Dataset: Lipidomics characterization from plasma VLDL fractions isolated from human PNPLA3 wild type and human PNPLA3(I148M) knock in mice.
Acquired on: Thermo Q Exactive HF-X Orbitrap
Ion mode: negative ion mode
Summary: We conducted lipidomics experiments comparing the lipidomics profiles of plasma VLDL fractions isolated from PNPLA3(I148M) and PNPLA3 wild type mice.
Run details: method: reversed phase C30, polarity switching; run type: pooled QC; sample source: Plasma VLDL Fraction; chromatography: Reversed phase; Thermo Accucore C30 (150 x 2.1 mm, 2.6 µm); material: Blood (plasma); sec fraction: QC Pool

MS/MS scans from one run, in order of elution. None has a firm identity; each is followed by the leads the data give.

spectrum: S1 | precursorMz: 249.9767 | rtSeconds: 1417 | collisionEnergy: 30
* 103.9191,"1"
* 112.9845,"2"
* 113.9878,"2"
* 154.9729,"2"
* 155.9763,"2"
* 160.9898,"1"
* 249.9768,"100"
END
Likely inorganic or metal-containing ion.

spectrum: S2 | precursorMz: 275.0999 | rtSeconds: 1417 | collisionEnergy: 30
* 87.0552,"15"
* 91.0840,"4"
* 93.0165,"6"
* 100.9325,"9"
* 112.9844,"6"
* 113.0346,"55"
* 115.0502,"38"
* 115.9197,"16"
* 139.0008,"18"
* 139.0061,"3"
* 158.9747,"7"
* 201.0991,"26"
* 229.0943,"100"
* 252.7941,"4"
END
Ion formula probably C9H15N4O6-.
Annotated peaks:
- 113.0346: C4H5N2O2-
- 115.0502: C4H7N2O2-
- 201.0991: C7H13N4O3- loss of C2H2O3
- 229.0943: C8H13N4O4- loss of CH2O2

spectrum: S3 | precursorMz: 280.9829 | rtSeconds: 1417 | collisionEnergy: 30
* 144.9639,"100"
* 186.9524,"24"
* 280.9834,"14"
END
Likely inorganic or metal-containing ion. The spectrum may be mixed.

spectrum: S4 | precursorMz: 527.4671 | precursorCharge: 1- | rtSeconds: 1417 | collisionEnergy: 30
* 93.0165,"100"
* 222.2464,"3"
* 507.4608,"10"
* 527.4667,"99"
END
The ion is C32H63O5-. This ion alone may not settle the call. Much of the strong signal is not assigned to this ion.

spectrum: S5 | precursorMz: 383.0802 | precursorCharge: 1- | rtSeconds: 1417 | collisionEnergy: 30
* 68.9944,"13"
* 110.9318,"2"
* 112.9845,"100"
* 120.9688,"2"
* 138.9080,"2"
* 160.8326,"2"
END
Likely inorganic or metal-containing ion.

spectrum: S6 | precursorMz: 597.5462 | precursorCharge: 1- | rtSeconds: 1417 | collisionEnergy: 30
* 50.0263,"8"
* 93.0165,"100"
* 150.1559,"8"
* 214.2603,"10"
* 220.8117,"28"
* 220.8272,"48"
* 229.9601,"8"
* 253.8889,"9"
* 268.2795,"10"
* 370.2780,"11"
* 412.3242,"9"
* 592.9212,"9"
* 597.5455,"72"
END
The ion is C37H73O5-. This ion alone may not settle the call. Much of the strong signal is not assigned to this ion.

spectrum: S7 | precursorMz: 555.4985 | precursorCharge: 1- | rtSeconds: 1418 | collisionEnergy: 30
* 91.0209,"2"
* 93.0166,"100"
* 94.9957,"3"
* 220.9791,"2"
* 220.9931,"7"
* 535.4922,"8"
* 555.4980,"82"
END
Ion formula probably C34H67O5-. This ion alone may not settle the call. Much of the strong signal is not assigned to this ion.

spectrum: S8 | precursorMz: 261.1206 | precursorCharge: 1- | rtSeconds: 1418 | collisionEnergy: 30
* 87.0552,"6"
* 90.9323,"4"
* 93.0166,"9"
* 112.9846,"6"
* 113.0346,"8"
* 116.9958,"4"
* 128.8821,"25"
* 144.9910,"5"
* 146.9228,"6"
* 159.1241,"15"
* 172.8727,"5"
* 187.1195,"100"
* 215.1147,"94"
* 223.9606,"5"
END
Ion formula probably C9H17N4O5-.
Annotated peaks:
- 113.0346: C4H5N2O2-
- 159.1241: C6H15N4O-
- 187.1195: C7H15N4O2- loss of C2H2O3
- 215.1147: C8H15N4O3- loss of CH2O2
